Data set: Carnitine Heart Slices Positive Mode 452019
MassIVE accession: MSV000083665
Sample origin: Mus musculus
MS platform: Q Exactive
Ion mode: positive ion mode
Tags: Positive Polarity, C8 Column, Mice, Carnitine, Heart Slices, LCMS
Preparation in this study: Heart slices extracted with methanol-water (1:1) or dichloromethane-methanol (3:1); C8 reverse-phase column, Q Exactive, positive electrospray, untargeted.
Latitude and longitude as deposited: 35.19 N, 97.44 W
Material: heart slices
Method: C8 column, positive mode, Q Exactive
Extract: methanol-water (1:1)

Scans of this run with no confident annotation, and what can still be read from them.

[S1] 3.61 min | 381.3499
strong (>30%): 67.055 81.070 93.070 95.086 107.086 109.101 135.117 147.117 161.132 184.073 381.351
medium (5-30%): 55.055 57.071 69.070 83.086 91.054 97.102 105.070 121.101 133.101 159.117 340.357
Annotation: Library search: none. Formula: undetermined. By mass alone: 161.132 C12H17+, 159.117 C12H15+, 147.117 C11H15+, 135.117 C10H15+, 133.101 C10H13+, 121.101 C9H13+, 109.101 C8H13+, 107.086 C8H11+, 105.070 C8H9+, 97.102 C7H13+, 95.086 C7H11+, 93.070 C7H9+, 91.054 C7H7+, 83.086 C6H11+, 81.070 C6H9+, 69.070 C5H9+, 67.055 C5H7+, 57.071 C4H9+, 55.055 C4H7+. Often a marker: 91.054 (benzyl or tropylium); isomers are possible.

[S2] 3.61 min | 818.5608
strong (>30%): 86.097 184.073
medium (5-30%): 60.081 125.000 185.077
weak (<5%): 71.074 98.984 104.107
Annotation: Tentative composition C45H82NNaO8P+. Another ion of the same compound would help confirm this. Confidence 0.79.
Annotated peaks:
86.097 C5H12N+
60.081 C3H10N+

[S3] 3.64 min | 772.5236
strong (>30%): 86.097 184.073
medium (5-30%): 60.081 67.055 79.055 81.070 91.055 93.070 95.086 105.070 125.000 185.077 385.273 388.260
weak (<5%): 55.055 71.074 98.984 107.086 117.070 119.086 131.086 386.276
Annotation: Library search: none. Formula: undetermined. By mass alone: 105.070 C8H9+, 95.086 C7H11+, 93.070 C7H9+, 91.055 C7H7+, 86.097 C5H12N+, 81.070 C6H9+, 79.055 C6H7+, 67.055 C5H7+, 60.081 C3H10N+.

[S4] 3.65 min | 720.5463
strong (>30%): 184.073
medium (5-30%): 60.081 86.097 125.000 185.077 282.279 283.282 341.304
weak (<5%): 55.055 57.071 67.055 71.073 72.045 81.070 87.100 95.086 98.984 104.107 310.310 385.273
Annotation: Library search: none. Formula: undetermined. By mass alone: 86.097 C5H12N+, 60.081 C3H10N+.

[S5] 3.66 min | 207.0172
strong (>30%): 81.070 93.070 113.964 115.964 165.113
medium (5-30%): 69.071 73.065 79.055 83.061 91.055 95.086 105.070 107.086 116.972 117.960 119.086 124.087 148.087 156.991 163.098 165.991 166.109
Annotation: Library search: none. Formula: undetermined. By mass alone: 83.061 C4H7N2+.

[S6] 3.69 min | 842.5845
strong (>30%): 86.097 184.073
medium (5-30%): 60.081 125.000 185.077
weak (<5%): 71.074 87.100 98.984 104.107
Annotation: Tentatively the lipid PC 38:4;O2 (C46H84NO10P, [M+H]+). Confidence 0.69.
Annotated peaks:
125.000 C2H6O4P+
86.097 C5H12N+
60.081 C3H10N+

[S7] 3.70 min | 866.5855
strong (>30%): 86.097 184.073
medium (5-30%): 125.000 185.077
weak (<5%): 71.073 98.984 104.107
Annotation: Tentatively the lipid PC 40:6;O2 (C48H84NO10P, [M+H]+). Confidence 0.70.
Annotated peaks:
125.000 C2H6O4P+
86.097 C5H12N+

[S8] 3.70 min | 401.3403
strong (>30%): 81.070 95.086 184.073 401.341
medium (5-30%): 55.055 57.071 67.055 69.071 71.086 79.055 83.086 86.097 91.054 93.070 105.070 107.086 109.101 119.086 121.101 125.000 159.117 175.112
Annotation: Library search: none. Formula: undetermined. By mass alone: 159.117 C12H15+, 121.101 C9H13+, 119.086 C9H11+, 109.101 C8H13+, 107.086 C8H11+, 105.070 C8H9+, 95.086 C7H11+, 93.070 C7H9+, 91.054 C7H7+, 86.097 C5H12N+, 83.086 C6H11+, 81.070 C6H9+, 79.055 C6H7+, 71.086 C5H11+, 69.071 C5H9+, 67.055 C5H7+, 57.071 C4H9+, 55.055 C4H7+. Often a marker: 91.054 (benzyl or tropylium); isomers are possible.

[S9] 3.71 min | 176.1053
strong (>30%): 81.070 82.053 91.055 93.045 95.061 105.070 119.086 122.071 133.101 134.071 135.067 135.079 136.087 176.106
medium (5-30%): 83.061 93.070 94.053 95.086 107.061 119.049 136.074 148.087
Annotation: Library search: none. Formula: undetermined. Losses from the precursor: HNCO to 133.101. By mass alone: 148.087 C8H10N3+, 136.087 C7H10N3+, 134.071 C7H8N3+, 133.101 C10H13+, 122.071 C6H8N3+, 119.086 C9H11+, 107.061 C6H7N2+, 105.070 C8H9+, 95.086 C7H11+, 93.070 C7H9+, 83.061 C4H7N2+, 81.070 C6H9+.

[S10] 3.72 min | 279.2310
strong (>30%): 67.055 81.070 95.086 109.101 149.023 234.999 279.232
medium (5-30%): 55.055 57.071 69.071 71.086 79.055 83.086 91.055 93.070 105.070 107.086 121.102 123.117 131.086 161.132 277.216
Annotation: Tentatively the lipid FA 18:2;O (C18H32O3, [M+H-H2O]+). Confidence 0.54.
Annotated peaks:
279.232 C18H31O2+ (precursor)
161.132 C12H17+
131.086 C10H11+
123.117 C9H15+
121.102 C9H13+
109.101 C8H13+
107.086 C8H11+
105.070 C8H9+
95.086 C7H11+
93.070 C7H9+
91.055 C7H7+
83.086 C6H11+
81.070 C6H9+
79.055 C6H7+
71.086 C5H11+
69.071 C5H9+
67.055 C5H7+
57.071 C4H9+
55.055 C4H7+

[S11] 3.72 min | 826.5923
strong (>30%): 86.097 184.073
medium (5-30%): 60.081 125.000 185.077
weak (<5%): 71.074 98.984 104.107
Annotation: C46H85NO9P+; most likely C46H84NO9P as [M+H]+. No structure assigned. Confidence 0.87.
Annotated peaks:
125.000 C2H6O4P+
86.097 C5H12N+
60.081 C3H10N+

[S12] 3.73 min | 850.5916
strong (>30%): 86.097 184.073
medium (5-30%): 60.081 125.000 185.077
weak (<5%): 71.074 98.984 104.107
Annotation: Tentatively the lipid PC 40:6;O (C48H84NO9P, [M+H]+). Confidence 0.68.
Annotated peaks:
125.000 C2H6O4P+
86.097 C5H12N+
60.081 C3H10N+

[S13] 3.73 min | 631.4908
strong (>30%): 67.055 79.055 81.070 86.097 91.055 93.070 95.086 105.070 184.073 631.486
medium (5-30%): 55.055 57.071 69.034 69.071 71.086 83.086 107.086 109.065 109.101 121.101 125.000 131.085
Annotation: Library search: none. Formula: undetermined. By mass alone: 121.101 C9H13+, 109.101 C8H13+, 107.086 C8H11+, 105.070 C8H9+, 95.086 C7H11+, 93.070 C7H9+, 91.055 C7H7+, 86.097 C5H12N+, 83.086 C6H11+, 81.070 C6H9+, 79.055 C6H7+, 71.086 C5H11+, 69.071 C5H9+, 69.034 C4H5O+, 67.055 C5H7+, 57.071 C4H9+, 55.055 C4H7+. Often a marker: 91.055 (benzyl or tropylium); isomers are possible.

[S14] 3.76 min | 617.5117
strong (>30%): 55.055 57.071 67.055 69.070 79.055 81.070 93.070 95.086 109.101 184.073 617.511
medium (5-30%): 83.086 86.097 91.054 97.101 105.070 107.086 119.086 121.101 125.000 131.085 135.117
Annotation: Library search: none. Formula candidates: C34H69N2O7+ 0.17. By mass alone: 135.117 C10H15+, 121.101 C9H13+, 119.086 C9H11+, 109.101 C8H13+, 107.086 C8H11+, 105.070 C8H9+, 97.101 C7H13+, 95.086 C7H11+, 93.070 C7H9+, 91.054 C7H7+, 86.097 C5H12N+, 83.086 C6H11+, 81.070 C6H9+, 79.055 C6H7+, 69.070 C5H9+, 67.055 C5H7+, 57.071 C4H9+, 55.055 C4H7+. Often a marker: 91.054 (benzyl or tropylium); isomers are possible.

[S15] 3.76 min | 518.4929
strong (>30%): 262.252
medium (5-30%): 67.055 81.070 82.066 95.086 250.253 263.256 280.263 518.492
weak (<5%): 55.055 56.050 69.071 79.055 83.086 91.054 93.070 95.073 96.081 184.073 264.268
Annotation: Tentatively the lipid Cer 34:2;O2 (C34H65NO3, [M+H-H2O]+). Confidence 0.60.
Annotated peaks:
518.492 C34H64NO2+ (precursor)
262.252 C18H32N+
250.253 C17H32N+
96.081 C6H10N+
95.086 C7H11+
82.066 C5H8N+
81.070 C6H9+
79.055 C6H7+
67.055 C5H7+
